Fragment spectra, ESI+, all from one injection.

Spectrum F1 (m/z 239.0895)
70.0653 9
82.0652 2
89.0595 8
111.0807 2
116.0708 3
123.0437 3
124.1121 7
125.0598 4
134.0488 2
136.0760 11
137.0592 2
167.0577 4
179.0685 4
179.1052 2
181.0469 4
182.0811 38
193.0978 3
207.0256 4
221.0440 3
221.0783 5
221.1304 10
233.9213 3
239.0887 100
Losses from the precursor: H2O to 221.0783, C2H4O2 to 179.0685. Fragments with one fitting formula: 136.0760 C8H10NO+, 125.0598 C7H9O2+, 116.0708 C5H10NO2+, 111.0807 C7H11O+, 89.0595 C4H9O2+, 82.0652 C5H8N+, 70.0653 C4H8N+. It comes off at 36 s.

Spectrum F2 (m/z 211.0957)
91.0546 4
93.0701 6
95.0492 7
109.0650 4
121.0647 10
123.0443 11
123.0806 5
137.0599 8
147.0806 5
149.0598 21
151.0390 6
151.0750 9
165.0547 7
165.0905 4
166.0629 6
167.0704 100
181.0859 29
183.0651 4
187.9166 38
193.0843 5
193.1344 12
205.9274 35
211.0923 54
Losses from the precursor: CH2O to 181.0859. Fragments with one fitting formula: 123.0806 C8H11O+, 123.0443 C7H7O2+, 121.0647 C8H9O+, 95.0492 C6H7O+, 93.0701 C7H9+. It comes off at 37 s.

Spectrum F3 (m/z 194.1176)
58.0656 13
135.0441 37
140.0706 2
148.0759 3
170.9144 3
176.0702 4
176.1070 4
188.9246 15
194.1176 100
Tentatively (4-carboxyphenyl)methyl-trimethylazanium, C[N+](C)(C)Cc1ccc(C(=O)O)cc1 or a related isomer (C11H16NO2, [M]+). (p = 0.51). It comes off at 37 s.
Assigned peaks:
- 58.0656: C3H8N+
- 135.0441: C8H7O2+ loss of C3H9N
- 140.0706: C7H10NO2+ loss of C4H6
- 148.0759: C9H10NO+ loss of C2H6O
- 176.1070: C11H14NO+ loss of H2O
- 194.1176: precursor
Structure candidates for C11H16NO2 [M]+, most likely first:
- (4-carboxyphenyl)methyl-trimethylazanium, C[N+](C)(C)Cc1ccc(C(=O)O)cc1 38%
- (3-carboxyphenyl)methyl-trimethylazanium, C[N+](C)(C)Cc1cccc(C(=O)O)c1 3%
- other 59%

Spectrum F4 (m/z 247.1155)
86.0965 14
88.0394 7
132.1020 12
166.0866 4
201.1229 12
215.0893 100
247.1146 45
Losses from the precursor: CH4O to 215.0893. Fragments with one fitting formula: 88.0394 C3H6NO2+, 86.0965 C5H12N+. It comes off at 37 s.

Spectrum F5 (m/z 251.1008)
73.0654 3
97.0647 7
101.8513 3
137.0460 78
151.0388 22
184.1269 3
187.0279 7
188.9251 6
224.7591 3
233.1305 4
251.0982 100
Fragments with one fitting formula: 97.0647 C6H9O+. It comes off at 37 s.

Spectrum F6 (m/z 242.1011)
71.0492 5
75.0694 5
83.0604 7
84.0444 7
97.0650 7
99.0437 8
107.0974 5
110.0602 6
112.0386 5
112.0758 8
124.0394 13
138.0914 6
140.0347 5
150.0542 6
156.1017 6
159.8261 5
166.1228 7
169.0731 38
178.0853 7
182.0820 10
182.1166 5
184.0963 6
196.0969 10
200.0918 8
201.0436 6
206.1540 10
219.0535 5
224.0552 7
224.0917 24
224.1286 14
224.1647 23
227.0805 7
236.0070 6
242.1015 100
Losses from the precursor: H2O to 224.0917, C2H2O to 200.0918, CH2O2 to 196.0969, CH2O2 + H2O to 178.0853. Fragments with one fitting formula: 166.1228 C10H16NO+, 156.1017 C8H14NO2+, 140.0347 C6H6NO3+, 138.0914 C8H12NO+, 124.0394 C6H6NO2+, 112.0758 C6H10NO+, 110.0602 C6H8NO+, 99.0437 C5H7O2+, 97.0650 C6H9O+, 84.0444 C4H6NO+, 83.0604 C4H7N2+, 71.0492 C4H7O+. It comes off at 38 s.

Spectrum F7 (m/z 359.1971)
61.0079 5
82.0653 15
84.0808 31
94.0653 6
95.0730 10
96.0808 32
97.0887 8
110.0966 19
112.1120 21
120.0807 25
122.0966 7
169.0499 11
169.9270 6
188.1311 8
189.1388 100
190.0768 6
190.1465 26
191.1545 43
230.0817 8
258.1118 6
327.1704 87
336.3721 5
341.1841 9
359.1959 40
Ion C20H27N2O4+, likely [M+H]+ of C20H26N2O4; structure open. (p = 0.70). It comes off at 38 s.
Assigned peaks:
- 82.0653: C5H8N+
- 84.0808: C5H10N+
- 94.0653: C6H8N+
- 96.0808: C6H10N+
- 110.0966: C7H12N+
- 112.1120: C7H14N+
- 120.0807: C8H10N+
- 122.0966: C8H12N+
- 169.0499: C8H9O4+
- 189.1388: C12H17N2+
- 190.1465: C12H18N2+•
- 191.1545: C12H19N2+
- 230.0817: C13H12NO3+
- 258.1118: C15H16NO3+
- 327.1704: C19H23N2O3+ loss of CH4O
- 359.1959: precursor

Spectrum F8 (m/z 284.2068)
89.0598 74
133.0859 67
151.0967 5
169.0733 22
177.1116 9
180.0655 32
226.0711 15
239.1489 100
[M+NH4]+ of C12H26O6; best candidate, uncertain: 3,6,9,12,15-Pentaoxaheptadecan-1-ol, CCOCCOCCOCCOCCOCCO. Class: Organooxygen compounds. (p = 0.52). It comes off at 40 s.
Assigned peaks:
- 89.0598: C4H9O2+
- 133.0859: C6H13O3+
- 151.0967: C6H15O4+
- 239.1489: C10H23O6+ loss of C2H7N
Structure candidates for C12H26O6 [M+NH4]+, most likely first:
- 3,6,9,12,15-Pentaoxaheptadecan-1-ol, CCOCCOCCOCCOCCOCCO 52%
- other 48%

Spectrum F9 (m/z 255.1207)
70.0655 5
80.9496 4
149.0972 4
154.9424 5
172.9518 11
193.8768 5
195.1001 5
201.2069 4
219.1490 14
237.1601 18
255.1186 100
Losses from the precursor: C2H4O2 to 195.1001. Fragments with one fitting formula: 70.0655 C4H8N+. It comes off at 41 s.

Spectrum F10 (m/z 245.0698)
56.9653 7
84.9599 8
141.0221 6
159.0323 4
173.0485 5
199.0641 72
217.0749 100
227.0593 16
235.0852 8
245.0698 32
Likely metal adduct ion. (p = 0.85). It comes off at 42 s.

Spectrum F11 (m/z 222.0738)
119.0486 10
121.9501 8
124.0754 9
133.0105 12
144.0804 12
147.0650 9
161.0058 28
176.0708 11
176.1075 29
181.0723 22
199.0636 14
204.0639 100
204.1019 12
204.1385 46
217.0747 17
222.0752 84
Best ion formula, uncertain: C9H13NNaO4+. Another ion of the same compound would help confirm this. It comes off at 43 s.

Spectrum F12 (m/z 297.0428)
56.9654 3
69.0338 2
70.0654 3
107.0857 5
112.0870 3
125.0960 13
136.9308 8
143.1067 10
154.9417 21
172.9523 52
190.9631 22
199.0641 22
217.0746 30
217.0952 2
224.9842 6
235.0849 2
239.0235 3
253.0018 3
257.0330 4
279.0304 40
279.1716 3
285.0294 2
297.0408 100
Fragments with one fitting formula: 107.0857 C8H11+, 70.0654 C4H8N+. It comes off at 44 s.

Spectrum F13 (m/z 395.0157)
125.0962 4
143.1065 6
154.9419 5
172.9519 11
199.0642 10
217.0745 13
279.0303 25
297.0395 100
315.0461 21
Losses from the precursor: H3PO4 to 297.0395. Fragments with one fitting formula: 143.1065 C8H15O2+. It comes off at 46 s.

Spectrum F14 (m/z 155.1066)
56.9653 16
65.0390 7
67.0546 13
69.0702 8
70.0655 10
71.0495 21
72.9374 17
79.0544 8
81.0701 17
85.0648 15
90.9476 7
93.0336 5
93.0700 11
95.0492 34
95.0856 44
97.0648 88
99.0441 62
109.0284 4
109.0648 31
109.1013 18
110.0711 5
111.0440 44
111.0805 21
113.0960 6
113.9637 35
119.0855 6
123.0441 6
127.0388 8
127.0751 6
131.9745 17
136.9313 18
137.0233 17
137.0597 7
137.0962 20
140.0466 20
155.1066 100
Losses from the precursor: H2O to 137.0962, C2H6O to 109.0648, C4H8 to 99.0441, C2H4O2 to 95.0856. Fragments with one fitting formula: 137.0962 C9H13O+, 127.0751 C7H11O2+, 113.0960 C7H13O+, 111.0805 C7H11O+, 111.0440 C6H7O2+, 109.1013 C8H13+, 109.0648 C7H9O+, 99.0441 C5H7O2+, 97.0648 C6H9O+, 95.0856 C7H11+, 95.0492 C6H7O+, 93.0700 C7H9+, 85.0648 C5H9O+, 81.0701 C6H9+, 79.0544 C6H7+, 71.0495 C4H7O+, 69.0702 C5H9+, 67.0546 C5H7+, 65.0390 C5H5+. It comes off at 46 s.

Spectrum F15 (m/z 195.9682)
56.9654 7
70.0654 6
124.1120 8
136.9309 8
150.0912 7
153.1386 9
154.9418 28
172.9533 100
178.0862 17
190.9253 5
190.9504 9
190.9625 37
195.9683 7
Likely inorganic or metal-containing ion. A better scan would help confirm this. (p = 0.78). It comes off at 50 s.

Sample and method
Organism or sample type: Homo sapiens
MS platform: Q Exactive
Sample metadata: method: C18 reverse phase, positive ESI, Q Exactive; extract: methanol-water (4:1); treatment: bacteriophage therapy with antibiotics; time: day 16; clinical group: Staphylococcus aureus device infection; material: saliva swab
Project: Bacteriophage
Repository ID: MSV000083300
